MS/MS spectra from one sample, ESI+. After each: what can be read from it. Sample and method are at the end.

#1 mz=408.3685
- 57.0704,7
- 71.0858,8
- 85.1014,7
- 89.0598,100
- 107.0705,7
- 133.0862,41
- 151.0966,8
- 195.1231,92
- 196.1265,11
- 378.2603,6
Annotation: [M+NH4]+ of C22H46O5; a weak lead is 2-[2-[2-(2-tetradecoxyethoxy)ethoxy]ethoxy]ethanol, CCCCCCCCCCCCCCOCCOCCOCCOCCO or something close to it. (p = 0.62). Eluted at 6.8 min.
Annotated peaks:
57.0704: C4H9+
71.0858: C5H11+
85.1014: C6H13+
107.0705: C4H11O3+
151.0966: C6H15O4+
195.1231: C8H19O5+
Structure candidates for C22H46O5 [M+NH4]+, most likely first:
2-[2-[2-(2-tetradecoxyethoxy)ethoxy]ethoxy]ethanol, CCCCCCCCCCCCCCOCCOCCOCCOCCO, p=62%
other, p=38%

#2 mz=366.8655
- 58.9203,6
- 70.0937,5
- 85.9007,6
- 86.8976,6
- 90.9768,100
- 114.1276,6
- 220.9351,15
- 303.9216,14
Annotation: Reads as inorganic or metal-containing ion. (p = 0.80). Eluted at 8.5 min.

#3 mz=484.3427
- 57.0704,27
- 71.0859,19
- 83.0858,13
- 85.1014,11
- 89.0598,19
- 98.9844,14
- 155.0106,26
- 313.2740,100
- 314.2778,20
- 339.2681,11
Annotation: Ion formula C30H46NO4+; adduct and structure open. A better scan would help confirm this. (p = 0.96). Eluted at 5.6 min.
Annotated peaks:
57.0704: C4H9+
71.0859: C5H11+
83.0858: C6H11+
85.1014: C6H13+
313.2740: C19H37O3+
339.2681: C24H35O+

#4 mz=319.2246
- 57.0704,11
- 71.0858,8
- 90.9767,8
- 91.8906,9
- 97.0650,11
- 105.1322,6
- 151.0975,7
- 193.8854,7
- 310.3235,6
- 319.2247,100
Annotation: Ion formula C18H32NaO3+; adduct and structure open. This ion alone may not settle the call. Eluted at 5.8 min.

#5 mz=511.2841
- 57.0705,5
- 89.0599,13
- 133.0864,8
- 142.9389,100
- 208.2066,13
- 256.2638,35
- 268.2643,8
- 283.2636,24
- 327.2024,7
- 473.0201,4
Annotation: Fragments with one fitting formula: 133.0864 C6H13O3+, 89.0599 C4H9O2+, 57.0705 C4H9+. No formula scored well. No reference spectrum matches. Eluted at 7.2 min.

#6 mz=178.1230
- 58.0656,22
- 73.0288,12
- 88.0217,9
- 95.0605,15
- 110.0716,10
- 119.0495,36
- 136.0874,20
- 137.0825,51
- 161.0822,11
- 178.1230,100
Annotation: Ion C11H16NO+, likely [M]+ of C11H16NO; structure open. Eluted at 6.9 min.

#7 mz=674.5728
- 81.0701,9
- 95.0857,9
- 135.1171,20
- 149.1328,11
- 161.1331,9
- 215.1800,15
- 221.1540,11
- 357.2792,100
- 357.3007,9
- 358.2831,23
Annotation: Ion C42H76NO5+, likely [M+NH4]+ of C42H72O5; structure open. (p = 0.89). Eluted at 8.1 min.
Annotated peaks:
81.0701: C6H9+
95.0857: C7H11+
135.1171: C10H15+
149.1328: C11H17+
161.1331: C12H17+
215.1800: C16H23+
221.1540: C14H21O2+
357.2792: C24H37O2+
357.3007: C21H41O4+
Structure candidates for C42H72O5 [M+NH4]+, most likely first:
CCCCCCCCC=CCCCCCCCC(=O)OC1CC2CC(O)CCC2(C)C2CCC3(C)C(C(C)CCC(=O)O)CCC3C12, p=16%
CCCCCCCCC=CCCCCCCCC(=O)OC1CCC2(C)C(C1)CC(O)C1C2CCC2(C)C(C(C)CCC(=O)O)CCC12 (in silico), p=6%
other, p=78%

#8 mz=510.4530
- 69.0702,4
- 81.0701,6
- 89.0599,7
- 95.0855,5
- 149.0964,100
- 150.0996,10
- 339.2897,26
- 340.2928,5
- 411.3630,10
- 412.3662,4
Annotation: Ranked ion formulas (unconfirmed): C31H60NO4+ (score 0.72, explains 79%). If C31H60NO4+: peaks explained: 411.3630 C29H47O+, 339.2897 C21H39O3+, 149.0964 C10H13O+, 95.0855 C7H11+, 81.0701 C6H9+, 69.0702 C5H9+. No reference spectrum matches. Eluted at 5.8 min.

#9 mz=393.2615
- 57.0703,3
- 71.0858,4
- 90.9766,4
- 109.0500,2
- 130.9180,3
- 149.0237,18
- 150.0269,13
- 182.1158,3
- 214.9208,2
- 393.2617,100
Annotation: Tentative composition C21H38NaO5+. A better scan would help confirm this. Eluted at 5.5 min.

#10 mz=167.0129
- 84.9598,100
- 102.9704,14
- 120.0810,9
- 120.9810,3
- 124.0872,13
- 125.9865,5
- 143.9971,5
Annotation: Reads as calcium adduct ion (CaC5H7N2O2+). (p = 0.86). Eluted at 5.7 min.

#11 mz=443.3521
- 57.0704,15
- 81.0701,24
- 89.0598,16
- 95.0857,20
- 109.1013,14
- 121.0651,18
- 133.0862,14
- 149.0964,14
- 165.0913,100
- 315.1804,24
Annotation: Ion C29H47O3+, likely [M+H]+ of C29H46O3; structure open. (p = 0.80). Eluted at 5.5 min.
Annotated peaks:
57.0704: C4H9+
81.0701: C6H9+
95.0857: C7H11+
109.1013: C8H13+
121.0651: C8H9O+
149.0964: C10H13O+
165.0913: C10H13O2+
Structure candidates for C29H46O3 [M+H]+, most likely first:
CC(C)=CCCC(C)=CCCC(C)=CCCC(C)(O)CCc1c(C)c(O)c(C)c(C)c1O, p=17%
CC(C)=CCCC(C)=CCCC(C)=CCCC(C)(O)CCc1c(C)c(C)c(O)c(O)c1C, p=5%
other, p=78%

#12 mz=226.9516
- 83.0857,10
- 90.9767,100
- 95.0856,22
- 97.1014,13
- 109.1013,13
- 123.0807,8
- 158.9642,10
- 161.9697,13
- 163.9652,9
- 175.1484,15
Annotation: No formula scored well. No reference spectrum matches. Eluted at 6.1 min.

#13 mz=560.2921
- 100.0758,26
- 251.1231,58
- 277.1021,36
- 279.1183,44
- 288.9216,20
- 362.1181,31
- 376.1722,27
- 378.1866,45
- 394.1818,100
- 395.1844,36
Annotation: Fragments with one fitting formula: 100.0758 C5H10NO+. No formula scored well. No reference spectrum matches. Eluted at 5.3 min.

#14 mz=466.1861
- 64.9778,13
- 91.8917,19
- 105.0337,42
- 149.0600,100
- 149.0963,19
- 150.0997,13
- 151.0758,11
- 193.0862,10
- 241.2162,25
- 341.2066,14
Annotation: Ion C26H28NO7+, likely [M+NH4]+ of C26H24O7; structure open. A better scan would help confirm this. (p = 0.90). Eluted at 5.8 min.
Annotated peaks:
105.0337: C7H5O+
149.0600: C9H9O2+
149.0963: C10H13O+
151.0758: C9H11O2+
193.0862: C11H13O3+
Structure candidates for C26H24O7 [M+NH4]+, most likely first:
O=C(OCCOCCOC(=O)c1ccccc1COC(=O)c1ccccc1)c1ccccc1 (in silico), p=10%
other, p=90%

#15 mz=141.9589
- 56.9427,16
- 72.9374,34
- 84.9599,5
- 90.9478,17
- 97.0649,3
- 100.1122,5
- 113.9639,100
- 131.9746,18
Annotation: Reads as inorganic or metal-containing ion. (p = 0.80). Eluted at 9.9 min.

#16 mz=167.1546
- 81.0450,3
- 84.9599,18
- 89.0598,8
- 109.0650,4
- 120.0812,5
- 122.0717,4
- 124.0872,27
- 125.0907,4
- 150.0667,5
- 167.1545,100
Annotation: Tentative composition C10H19N2+. This spectrum alone may not be enough to confirm it. Eluted at 6.6 min.

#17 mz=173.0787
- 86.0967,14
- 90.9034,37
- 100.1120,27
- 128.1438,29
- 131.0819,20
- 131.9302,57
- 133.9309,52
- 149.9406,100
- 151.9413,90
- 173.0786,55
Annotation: Reads as inorganic or metal-containing ion. A better scan would help confirm this. (p = 0.78). Eluted at 8.3 min.

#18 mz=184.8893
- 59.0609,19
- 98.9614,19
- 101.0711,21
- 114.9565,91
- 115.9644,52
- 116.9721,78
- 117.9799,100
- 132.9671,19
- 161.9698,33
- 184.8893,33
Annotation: Reads as inorganic or metal-containing ion. (p = 0.80). Eluted at 7.1 min.

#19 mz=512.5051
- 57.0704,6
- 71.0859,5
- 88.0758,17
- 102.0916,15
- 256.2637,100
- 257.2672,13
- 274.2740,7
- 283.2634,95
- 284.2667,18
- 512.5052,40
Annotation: Tentative composition C32H66NO3+. A better scan would help confirm this. (p = 0.88). Eluted at 7.4 min.
Annotated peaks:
57.0704: C4H9+
71.0859: C5H11+
88.0758: C4H10NO+
102.0916: C5H12NO+
256.2637: C16H34NO+
274.2740: C16H36NO2+
283.2634: C18H35O2+
512.5052: C32H66NO3+ (precursor)

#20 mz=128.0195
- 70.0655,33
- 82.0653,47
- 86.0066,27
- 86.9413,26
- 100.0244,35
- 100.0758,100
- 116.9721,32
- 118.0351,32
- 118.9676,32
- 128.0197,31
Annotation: Precursor loses CO to 100.0244. No formula scored well. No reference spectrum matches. Eluted at 8.4 min.

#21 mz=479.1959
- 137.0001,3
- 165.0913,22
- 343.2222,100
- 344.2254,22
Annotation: No formula scored well. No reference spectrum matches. Eluted at 6.2 min.

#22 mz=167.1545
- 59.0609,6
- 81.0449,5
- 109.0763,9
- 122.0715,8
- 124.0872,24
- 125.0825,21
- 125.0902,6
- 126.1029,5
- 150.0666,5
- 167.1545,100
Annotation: Tentative composition C10H19N2+. This spectrum alone may not be enough to confirm it. Eluted at 7.1 min.

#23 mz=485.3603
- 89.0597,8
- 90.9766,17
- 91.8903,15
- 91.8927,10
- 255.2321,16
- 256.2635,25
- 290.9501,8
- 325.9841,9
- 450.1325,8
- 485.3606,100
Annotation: Tentative composition C29H50NaO4+. This ion alone may not settle the call. Eluted at 5.9 min.

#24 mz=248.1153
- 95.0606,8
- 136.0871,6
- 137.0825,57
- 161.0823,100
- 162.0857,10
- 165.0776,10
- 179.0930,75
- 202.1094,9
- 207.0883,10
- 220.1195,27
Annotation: Tentative composition C11H14N5O2+. (p = 0.61). Eluted at 8.0 min.
Annotated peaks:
95.0606: C5H7N2+
136.0871: C7H10N3+
137.0825: C6H9N4+
161.0823: C8H9N4+ (loss of C3H5NO2)
165.0776: C7H9N4O+ (loss of C4H5NO)
179.0930: C8H11N4O+ (loss of C3H3NO)
202.1094: C10H12N5+ (loss of CH2O2)
207.0883: C9H11N4O2+ (loss of C2H3N)
220.1195: C10H14N5O+ (loss of CO)

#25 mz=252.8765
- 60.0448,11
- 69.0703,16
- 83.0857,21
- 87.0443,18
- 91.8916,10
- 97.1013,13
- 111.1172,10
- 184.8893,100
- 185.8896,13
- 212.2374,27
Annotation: No formula scored well. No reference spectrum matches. Eluted at 7.0 min.

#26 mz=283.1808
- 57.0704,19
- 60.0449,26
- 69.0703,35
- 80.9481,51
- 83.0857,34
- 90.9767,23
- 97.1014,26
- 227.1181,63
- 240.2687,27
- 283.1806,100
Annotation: Precursor loses C4H8 to 227.1181. Fragments with one fitting formula: 97.1014 C7H13+, 83.0857 C6H11+, 69.0703 C5H9+, 60.0449 C2H6NO+, 57.0704 C4H9+. No formula scored well. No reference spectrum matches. Eluted at 8.2 min.

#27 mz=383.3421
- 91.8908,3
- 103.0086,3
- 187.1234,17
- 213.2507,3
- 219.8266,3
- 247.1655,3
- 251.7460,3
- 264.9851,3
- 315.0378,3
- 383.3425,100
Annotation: Tentative composition C26H43N2+. Eluted at 7.9 min.

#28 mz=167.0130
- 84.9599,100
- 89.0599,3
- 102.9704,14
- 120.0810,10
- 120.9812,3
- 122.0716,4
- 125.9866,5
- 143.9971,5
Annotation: Reads as calcium adduct ion (CaC5H7N2O2+). (p = 0.86). Eluted at 8.9 min.

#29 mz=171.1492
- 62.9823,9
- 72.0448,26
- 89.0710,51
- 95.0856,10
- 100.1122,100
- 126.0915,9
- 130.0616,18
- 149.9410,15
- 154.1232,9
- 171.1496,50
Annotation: Ion C9H19N2O+, likely [M+H]+ of C9H18N2O; structure open. (p = 0.87). Eluted at 6.5 min.
Annotated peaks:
72.0448: C3H6NO+ (loss of C6H13N)
89.0710: C3H9N2O+ (loss of C6H10)
95.0856: C7H11+ (loss of C2H8N2O)
100.1122: C6H14N+ (loss of C3H5NO)
126.0915: C7H12NO+ (loss of C2H7N)
154.1232: C9H16NO+ (loss of NH3)
171.1496: C9H19N2O+ (precursor)

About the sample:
Source: Homo sapiens
MS platform: Q Exactive
Study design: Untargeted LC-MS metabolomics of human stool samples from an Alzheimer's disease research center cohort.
Material: stool
Title: U19 Stanford ADRC Samples
